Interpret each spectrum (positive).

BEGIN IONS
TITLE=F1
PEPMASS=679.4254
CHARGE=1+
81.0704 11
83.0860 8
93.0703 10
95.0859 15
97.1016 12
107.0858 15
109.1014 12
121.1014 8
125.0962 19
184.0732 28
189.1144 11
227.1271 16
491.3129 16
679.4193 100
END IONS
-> Low-mass fragments fit 109.1014 C8H13+, 107.0858 C8H11+, 97.1016 C7H13+, 95.0859 C7H11+, 93.0703 C7H9+, 83.0860 C6H11+, 81.0704 C6H9+. Formula: undetermined. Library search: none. Elutes at 5.1 min.

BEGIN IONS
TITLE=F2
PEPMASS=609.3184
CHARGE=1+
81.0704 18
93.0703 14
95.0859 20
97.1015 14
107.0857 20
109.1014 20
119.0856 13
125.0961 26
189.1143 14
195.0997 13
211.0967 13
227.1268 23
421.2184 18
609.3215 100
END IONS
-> Low-mass fragments fit 119.0856 C9H11+, 109.1014 C8H13+, 107.0857 C8H11+, 97.1015 C7H13+, 95.0859 C7H11+, 93.0703 C7H9+, 81.0704 C6H9+. Formula: undetermined. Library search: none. Elutes at 5.1 min.

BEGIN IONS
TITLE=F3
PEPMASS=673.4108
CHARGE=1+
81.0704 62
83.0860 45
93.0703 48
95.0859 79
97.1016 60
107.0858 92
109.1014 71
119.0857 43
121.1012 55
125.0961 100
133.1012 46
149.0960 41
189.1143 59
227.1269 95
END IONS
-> Low-mass fragments fit 119.0857 C9H11+, 109.1014 C8H13+, 107.0858 C8H11+, 97.1016 C7H13+, 95.0859 C7H11+, 93.0703 C7H9+, 83.0860 C6H11+, 81.0704 C6H9+. Candidate ion formulas, none certain: C42H57O7+ 0.22; C30H61N2O14+ 0.11. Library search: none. Elutes at 5.1 min.

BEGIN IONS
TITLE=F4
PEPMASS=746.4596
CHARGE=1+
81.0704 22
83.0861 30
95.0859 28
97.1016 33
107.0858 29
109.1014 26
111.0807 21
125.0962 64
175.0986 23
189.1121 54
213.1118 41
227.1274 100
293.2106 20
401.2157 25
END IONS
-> Low-mass fragments fit 111.0807 C7H11O+, 109.1014 C8H13+, 107.0858 C8H11+, 97.1016 C7H13+, 95.0859 C7H11+, 83.0861 C6H11+, 81.0704 C6H9+. Candidate ion formulas, none certain: C38H69NO11P+ 0.33. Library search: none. Elutes at 5.1 min.

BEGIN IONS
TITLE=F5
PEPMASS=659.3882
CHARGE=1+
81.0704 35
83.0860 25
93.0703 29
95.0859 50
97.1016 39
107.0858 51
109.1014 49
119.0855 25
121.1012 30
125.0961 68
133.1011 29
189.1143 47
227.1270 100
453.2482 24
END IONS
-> Low-mass fragments fit 119.0855 C9H11+, 109.1014 C8H13+, 107.0858 C8H11+, 97.1016 C7H13+, 95.0859 C7H11+, 93.0703 C7H9+, 83.0860 C6H11+, 81.0704 C6H9+. Formula: undetermined. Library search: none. Elutes at 5.1 min.

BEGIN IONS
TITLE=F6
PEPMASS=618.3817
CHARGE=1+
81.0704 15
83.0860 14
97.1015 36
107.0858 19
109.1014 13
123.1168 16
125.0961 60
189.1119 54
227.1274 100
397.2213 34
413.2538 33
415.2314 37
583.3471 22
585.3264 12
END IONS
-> Tentative composition C31H56NO11+. Elutes at 5.1 min.
Fragment ions: m/z 583.3471 C31H51O10+ loss of H2O + NH3; m/z 415.2314 C21H35O8+; m/z 413.2538 C22H37O7+; m/z 397.2213 C21H33O7+; m/z 227.1274 C12H19O4+; m/z 189.1119 C9H17O4+; m/z 123.1168 C9H15+; m/z 109.1014 C8H13+; m/z 107.0858 C8H11+; m/z 97.1015 C7H13+; m/z 83.0860 C6H11+; m/z 81.0704 C6H9+

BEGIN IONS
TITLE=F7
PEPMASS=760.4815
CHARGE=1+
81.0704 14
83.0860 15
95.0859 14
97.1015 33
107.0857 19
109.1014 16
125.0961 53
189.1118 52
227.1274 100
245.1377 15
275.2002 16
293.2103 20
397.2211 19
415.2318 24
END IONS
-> Ion C39H70NO13+, likely [M+NH4]+ of C39H66O13; structure open. Elutes at 5.1 min.
Fragment ions: m/z 415.2318 C21H35O8+; m/z 397.2211 C21H33O7+; m/z 293.2103 C18H29O3+; m/z 275.2002 C18H27O2+; m/z 245.1377 C12H21O5+; m/z 227.1274 C12H19O4+; m/z 189.1118 C9H17O4+; m/z 109.1014 C8H13+; m/z 107.0857 C8H11+; m/z 97.1015 C7H13+; m/z 95.0859 C7H11+; m/z 83.0860 C6H11+; m/z 81.0704 C6H9+

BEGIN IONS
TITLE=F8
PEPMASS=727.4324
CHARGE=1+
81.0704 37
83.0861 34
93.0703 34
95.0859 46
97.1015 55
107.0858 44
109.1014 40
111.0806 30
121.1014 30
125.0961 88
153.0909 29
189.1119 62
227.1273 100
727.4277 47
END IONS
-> Low-mass fragments fit 111.0806 C7H11O+, 109.1014 C8H13+, 107.0858 C8H11+, 97.1015 C7H13+, 95.0859 C7H11+, 93.0703 C7H9+, 83.0861 C6H11+, 81.0704 C6H9+. Formula: undetermined. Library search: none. Elutes at 5.1 min.

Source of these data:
Source given for the study: drinking fountain
Mass spectrometer: Q Exactive
Preparation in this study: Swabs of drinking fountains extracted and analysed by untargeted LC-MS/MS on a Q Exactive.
Setting: public drinking fountain
Material: drinking fountain swab
Title: Wide MS Course Human Habitat Group 5
Tags: Metabolomics, Meta-metabolimcs
